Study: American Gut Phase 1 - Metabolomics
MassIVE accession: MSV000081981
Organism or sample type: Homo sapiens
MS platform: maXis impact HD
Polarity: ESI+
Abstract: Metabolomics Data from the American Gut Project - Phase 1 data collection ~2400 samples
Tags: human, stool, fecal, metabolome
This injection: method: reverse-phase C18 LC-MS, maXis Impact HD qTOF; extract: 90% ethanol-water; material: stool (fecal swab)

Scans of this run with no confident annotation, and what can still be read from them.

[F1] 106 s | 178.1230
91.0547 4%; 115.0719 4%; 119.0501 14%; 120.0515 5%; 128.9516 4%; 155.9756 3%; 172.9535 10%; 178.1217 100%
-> The ion is C11H16NO+. A better scan would help confirm this.

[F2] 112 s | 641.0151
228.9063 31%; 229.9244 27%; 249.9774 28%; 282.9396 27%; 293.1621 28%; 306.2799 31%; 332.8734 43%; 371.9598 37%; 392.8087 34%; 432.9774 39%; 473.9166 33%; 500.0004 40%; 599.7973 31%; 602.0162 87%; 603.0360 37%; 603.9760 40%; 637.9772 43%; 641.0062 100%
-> Likely inorganic or metal-containing ion.

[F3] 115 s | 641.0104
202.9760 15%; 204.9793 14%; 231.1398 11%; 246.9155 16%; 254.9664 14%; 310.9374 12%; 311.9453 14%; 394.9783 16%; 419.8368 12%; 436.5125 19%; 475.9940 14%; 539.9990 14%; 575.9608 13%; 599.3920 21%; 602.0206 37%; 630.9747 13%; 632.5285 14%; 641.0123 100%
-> Likely inorganic or metal-containing ion.

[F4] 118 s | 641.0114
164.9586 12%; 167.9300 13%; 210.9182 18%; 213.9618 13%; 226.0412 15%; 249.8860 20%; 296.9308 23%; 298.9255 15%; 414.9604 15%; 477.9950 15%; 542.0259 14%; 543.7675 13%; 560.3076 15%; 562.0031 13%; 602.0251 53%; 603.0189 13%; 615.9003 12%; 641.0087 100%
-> Likely inorganic or metal-containing ion.

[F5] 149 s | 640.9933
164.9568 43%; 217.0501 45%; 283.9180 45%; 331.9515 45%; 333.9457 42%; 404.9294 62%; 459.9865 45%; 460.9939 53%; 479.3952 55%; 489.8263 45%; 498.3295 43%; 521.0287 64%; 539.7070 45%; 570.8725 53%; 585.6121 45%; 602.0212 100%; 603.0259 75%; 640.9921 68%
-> Likely inorganic or metal-containing ion.

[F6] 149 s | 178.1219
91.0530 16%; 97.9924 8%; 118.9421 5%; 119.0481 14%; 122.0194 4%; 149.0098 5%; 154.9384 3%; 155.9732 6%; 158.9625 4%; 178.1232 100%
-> Best ion formula, uncertain: C11H16NO+.

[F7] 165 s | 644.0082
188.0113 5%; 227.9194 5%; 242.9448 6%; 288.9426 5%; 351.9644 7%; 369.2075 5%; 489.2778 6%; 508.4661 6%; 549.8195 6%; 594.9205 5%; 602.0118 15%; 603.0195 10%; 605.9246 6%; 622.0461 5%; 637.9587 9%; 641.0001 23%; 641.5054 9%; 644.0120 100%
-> Likely inorganic or metal-containing ion.

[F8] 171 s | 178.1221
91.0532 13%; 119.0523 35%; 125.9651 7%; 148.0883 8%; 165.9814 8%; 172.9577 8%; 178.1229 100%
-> The ion is C11H16NO+. A better scan would help confirm this.
